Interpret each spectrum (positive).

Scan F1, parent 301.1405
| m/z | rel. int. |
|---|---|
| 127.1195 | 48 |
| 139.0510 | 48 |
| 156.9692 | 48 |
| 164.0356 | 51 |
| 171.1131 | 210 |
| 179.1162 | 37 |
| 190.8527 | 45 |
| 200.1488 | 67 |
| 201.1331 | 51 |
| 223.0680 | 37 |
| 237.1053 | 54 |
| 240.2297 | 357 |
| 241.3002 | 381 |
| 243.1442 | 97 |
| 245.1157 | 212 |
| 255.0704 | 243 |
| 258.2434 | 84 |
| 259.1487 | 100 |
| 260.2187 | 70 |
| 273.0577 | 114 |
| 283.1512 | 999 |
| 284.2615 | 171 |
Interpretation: Ion formula probably C16H22NaO4+. Some main peaks are unassigned, so the spectrum may be mixed. tR 1552 s.

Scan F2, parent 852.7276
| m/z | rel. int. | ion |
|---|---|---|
| 95.0851 | 111 | C7H11+ |
| 101.0594 | 129 | C5H9O2+ |
| 109.1005 | 41 | C8H13+ |
| 111.0441 | 272 | C6H7O2+ |
| 123.1163 | 59 | C9H15+ |
| 129.0546 | 154 | C6H9O3+ |
| 135.1167 | 47 | C10H15+ |
| 184.0727 | 47 |  |
| 185.0805 | 100 | C9H13O4+ |
| 239.2372 | 80 | C16H31O+ |
| 265.2523 | 66 | C18H33O+ |
| 274.9696 | 168 |  |
| 441.3211 | 67 | C25H45O6+ |
| 467.3397 | 103 | C30H45NO3+• |
| 551.5036 | 64 | C35H67O4+ |
| 553.4489 | 171 |  |
| 563.9546 | 38 |  |
| 577.5190 | 999 | C37H69O4+ |
| 578.5308 | 76 |  |
| 579.4677 | 121 |  |
| 673.4543 | 39 |  |
| 680.2923 | 40 |  |
Interpretation: Ion formula probably C51H98NO8+. tR 1552 s.

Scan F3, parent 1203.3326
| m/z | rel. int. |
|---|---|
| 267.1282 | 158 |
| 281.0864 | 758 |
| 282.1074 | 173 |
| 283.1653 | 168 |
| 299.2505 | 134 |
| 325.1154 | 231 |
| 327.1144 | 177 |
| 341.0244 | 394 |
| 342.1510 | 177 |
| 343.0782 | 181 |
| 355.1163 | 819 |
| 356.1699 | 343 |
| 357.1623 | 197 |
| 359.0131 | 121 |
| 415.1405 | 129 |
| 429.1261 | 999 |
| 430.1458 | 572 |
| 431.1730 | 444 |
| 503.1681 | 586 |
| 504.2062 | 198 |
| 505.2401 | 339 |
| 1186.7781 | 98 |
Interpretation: Reads as siloxane background ion. This scan alone may not settle the call. Confidence 0.93. tR 1555 s.

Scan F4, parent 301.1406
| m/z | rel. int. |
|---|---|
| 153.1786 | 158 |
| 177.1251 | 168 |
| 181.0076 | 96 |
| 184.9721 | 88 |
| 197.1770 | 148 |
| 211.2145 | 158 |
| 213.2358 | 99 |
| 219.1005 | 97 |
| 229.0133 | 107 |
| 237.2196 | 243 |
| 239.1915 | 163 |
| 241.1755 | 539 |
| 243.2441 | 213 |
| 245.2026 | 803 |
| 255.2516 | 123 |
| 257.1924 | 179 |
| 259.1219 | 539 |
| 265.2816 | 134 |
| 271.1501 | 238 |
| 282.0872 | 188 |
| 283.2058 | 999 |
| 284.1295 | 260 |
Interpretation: Ion formula C16H22NaO4+; adduct and structure open. Another ion of the same compound would help confirm this. Some main peaks are unassigned, so the spectrum may be mixed. tR 1562 s.

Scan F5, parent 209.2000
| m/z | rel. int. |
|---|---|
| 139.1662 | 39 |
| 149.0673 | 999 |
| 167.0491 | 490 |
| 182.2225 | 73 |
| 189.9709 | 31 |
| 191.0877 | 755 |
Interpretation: Reads as siloxane background ion. This scan alone may not settle the call. Confidence 0.93. tR 1563 s.

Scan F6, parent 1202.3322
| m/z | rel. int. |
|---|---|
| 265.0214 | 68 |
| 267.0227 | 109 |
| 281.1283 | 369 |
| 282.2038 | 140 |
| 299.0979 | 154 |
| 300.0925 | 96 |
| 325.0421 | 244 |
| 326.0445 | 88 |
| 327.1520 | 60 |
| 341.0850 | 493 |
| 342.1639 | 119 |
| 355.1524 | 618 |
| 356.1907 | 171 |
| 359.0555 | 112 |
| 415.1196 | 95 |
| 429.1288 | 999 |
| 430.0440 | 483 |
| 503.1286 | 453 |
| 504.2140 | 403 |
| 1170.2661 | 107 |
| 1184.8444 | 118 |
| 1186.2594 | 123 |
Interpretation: Reads as siloxane background ion. This scan alone may not settle the call. Confidence 0.93. tR 1565 s.

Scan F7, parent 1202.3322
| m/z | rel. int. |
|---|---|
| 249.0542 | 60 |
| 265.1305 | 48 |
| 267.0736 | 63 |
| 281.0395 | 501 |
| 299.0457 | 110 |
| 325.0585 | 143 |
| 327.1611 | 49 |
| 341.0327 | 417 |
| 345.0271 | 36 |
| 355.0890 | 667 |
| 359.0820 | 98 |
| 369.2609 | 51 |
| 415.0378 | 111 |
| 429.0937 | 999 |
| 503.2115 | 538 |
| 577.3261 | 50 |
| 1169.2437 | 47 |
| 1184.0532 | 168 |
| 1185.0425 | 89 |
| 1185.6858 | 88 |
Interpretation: Reads as siloxane background ion. This scan alone may not settle the call. Confidence 0.93. tR 1565 s.

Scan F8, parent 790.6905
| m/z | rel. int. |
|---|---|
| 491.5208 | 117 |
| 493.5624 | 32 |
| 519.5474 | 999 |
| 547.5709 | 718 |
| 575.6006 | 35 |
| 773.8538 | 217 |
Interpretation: Ion formula probably C49H92NO6+. tR 1568 s.

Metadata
Organism: Homo sapiens
Acquired on: LTQ Orbitrap Velos
Preparation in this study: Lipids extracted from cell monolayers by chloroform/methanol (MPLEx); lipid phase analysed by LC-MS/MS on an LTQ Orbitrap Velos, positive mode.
Extract: chloroform/methanol lipid phase (MPLEx)
Treatment: mock infection (no virus)
Material: hepatocarcinoma cell line cells
Time: 0 h
Method: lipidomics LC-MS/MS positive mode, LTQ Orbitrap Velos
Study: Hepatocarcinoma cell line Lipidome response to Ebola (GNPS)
Tags: omics, lipidomics, Ebola
